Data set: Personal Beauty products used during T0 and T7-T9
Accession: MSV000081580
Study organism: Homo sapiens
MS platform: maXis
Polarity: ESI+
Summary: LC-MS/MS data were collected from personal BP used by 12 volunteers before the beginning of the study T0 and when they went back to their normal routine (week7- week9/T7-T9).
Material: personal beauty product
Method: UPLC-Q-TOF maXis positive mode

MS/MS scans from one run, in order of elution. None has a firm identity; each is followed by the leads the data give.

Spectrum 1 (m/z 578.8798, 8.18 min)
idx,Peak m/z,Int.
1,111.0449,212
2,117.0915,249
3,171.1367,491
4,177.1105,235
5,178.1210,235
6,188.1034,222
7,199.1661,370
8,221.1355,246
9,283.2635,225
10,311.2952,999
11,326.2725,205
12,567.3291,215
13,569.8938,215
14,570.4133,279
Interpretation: Fragments with one fitting formula: 111.0449 C6H7O2+.

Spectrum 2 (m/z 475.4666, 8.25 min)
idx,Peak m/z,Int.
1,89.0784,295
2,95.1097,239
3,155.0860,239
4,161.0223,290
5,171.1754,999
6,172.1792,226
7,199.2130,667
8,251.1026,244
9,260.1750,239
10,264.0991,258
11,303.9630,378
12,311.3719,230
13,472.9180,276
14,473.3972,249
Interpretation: Fragments with one fitting formula: 171.1754 C11H23O+, 155.0860 C12H11+.

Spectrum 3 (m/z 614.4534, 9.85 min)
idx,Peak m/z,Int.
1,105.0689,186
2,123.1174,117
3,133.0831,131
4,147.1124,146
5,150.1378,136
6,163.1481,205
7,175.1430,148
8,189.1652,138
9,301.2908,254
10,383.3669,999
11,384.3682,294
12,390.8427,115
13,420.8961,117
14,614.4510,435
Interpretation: Fragments with one fitting formula: 163.1481 C12H19+, 123.1174 C9H15+.
